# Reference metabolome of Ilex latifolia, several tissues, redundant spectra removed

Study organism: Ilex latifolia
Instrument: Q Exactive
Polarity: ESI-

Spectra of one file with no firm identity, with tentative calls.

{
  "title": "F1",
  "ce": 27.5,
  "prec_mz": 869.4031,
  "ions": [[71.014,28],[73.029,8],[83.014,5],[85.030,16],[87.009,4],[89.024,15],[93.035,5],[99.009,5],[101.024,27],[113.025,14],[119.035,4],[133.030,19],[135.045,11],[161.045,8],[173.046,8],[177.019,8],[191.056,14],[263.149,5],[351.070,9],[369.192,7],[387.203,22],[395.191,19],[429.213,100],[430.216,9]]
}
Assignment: Fragments with one fitting formula: 113.025 C5H5O3-, 101.024 C4H5O3-, 93.035 C6H5O-, 89.024 C3H5O3-, 85.030 C4H5O2-, 73.029 C3H5O2-, 71.014 C3H3O2-. Possible markers: 89.024 (lactate). Formula: undetermined. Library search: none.

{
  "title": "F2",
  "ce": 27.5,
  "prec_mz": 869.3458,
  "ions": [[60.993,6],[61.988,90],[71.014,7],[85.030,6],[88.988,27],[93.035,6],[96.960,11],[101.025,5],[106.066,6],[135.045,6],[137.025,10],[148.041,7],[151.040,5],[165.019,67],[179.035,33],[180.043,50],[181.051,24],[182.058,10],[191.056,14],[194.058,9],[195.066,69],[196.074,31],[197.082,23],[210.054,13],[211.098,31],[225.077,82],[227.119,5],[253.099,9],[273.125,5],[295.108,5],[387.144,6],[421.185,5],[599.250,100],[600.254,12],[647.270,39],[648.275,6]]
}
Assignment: Fragments with one fitting formula: 106.066 C7H8N-, 101.025 C4H5O3-, 93.035 C6H5O-, 85.030 C4H5O2-, 71.014 C3H3O2-. Formula: undetermined. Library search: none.

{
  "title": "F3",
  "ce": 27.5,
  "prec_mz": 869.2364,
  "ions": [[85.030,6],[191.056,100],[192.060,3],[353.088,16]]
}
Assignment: Best ion formula, uncertain: C38H45O23-.
Peak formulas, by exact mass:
  353.088 C16H17O9-
  191.056 C7H11O6-
  85.030 C4H5O2-

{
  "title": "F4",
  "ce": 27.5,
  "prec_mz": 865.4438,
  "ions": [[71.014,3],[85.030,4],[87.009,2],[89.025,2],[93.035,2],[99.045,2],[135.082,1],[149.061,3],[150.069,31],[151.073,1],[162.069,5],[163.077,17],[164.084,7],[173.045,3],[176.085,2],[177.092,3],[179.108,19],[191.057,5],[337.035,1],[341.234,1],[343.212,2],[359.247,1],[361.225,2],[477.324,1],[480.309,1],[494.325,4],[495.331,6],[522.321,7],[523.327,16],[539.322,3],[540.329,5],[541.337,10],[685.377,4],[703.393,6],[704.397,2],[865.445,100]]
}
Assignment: Mass differences fit C6H10O5 to 703.393. Fragments with one fitting formula: 99.045 C5H7O2-, 93.035 C6H5O-, 89.025 C3H5O3-, 87.009 C3H3O3-, 85.030 C4H5O2-, 71.014 C3H3O2-. Formula: undetermined. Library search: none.

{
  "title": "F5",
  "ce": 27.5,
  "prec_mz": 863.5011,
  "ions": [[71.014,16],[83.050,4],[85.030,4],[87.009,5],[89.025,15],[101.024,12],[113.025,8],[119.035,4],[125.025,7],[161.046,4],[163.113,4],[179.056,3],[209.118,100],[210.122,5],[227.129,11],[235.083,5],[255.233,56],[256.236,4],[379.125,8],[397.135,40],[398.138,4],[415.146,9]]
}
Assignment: Best ion formula, uncertain: C43H75O17-.
Peak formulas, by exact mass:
  415.146 C15H27O13-
  397.135 C15H25O12-
  379.125 C15H23O11-
  255.233 C16H31O2-
  235.083 C9H15O7-
  227.129 C12H19O4-
  209.118 C12H17O3-
  125.025 C6H5O3-
  119.035 C4H7O4-
  113.025 C5H5O3-
  101.024 C4H5O3-
  89.025 C3H5O3-
  87.009 C3H3O3-
  85.030 C4H5O2-
  83.050 C5H7O-
  71.014 C3H3O2-

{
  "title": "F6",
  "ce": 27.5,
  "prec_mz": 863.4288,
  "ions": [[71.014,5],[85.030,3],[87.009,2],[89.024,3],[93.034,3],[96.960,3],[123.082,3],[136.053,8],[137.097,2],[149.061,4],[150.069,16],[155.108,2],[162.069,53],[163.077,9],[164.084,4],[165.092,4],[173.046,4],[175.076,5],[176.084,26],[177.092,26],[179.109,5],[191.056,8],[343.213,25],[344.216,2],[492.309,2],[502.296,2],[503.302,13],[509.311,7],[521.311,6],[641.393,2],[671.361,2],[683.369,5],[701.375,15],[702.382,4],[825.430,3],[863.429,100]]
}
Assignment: Fragments with one fitting formula: 123.082 C8H11O-, 93.034 C6H5O-, 85.030 C4H5O2-, 71.014 C3H3O2-. Formula: undetermined. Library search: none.

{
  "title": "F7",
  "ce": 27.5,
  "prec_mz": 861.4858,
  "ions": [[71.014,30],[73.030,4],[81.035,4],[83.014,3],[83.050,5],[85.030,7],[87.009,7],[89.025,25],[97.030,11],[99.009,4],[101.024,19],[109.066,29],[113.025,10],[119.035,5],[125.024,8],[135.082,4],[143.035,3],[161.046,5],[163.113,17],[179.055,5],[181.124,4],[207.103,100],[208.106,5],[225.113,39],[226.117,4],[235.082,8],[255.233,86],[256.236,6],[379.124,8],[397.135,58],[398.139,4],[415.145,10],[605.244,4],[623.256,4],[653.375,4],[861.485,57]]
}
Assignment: Likely formula C43H74O17 ([M-H]-, ion C43H73O17-).
Peak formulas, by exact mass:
  861.485 precursor
  623.256 C27H43O16-
  397.135 C15H25O12-
  255.233 C16H31O2-
  235.082 C9H15O7-
  225.113 C12H17O4-
  207.103 C12H15O3-
  181.124 C11H17O2-
  163.113 C11H15O-
  161.046 C6H9O5-
  125.024 C6H5O3-
  119.035 C4H7O4-
  113.025 C5H5O3-
  109.066 C7H9O-
  101.024 C4H5O3-
  99.009 C4H3O3-
  97.030 C5H5O2-
  89.025 C3H5O3-
  87.009 C3H3O3-
  85.030 C4H5O2-
  83.050 C5H7O-
  73.030 C3H5O2-
  71.014 C3H3O2-

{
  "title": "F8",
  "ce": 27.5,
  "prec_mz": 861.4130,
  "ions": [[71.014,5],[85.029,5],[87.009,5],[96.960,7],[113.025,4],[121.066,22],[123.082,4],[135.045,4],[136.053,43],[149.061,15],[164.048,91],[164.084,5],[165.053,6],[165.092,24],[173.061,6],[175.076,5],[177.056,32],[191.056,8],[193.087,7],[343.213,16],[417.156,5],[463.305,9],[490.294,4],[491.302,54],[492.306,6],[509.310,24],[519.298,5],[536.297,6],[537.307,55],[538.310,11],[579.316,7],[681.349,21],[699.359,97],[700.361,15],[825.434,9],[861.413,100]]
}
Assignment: Best ion formula, uncertain: C41H65O19-.
Peak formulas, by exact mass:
  861.413 precursor
  699.359 C35H55O14- (C6H10O5 lost)
  681.349 C35H53O13- (C6H12O6 lost)
  537.307 C29H45O9-
  519.298 C29H43O8-
  491.302 C28H43O7-
  417.156 C22H25O8-
  343.213 C18H31O6-
  193.087 C11H13O3-
  191.056 C7H11O6-
  177.056 C10H9O3-
  175.076 C11H11O2-
  173.061 C11H9O2-
  165.092 C10H13O2-
  164.048 C9H8O3-•
  149.061 C9H9O2-
  136.053 C8H8O2-•
  135.045 C8H7O2-
  121.066 C8H9O-
  113.025 C5H5O3-
  87.009 C3H3O3-
  85.029 C4H5O2-
  71.014 C3H3O2-
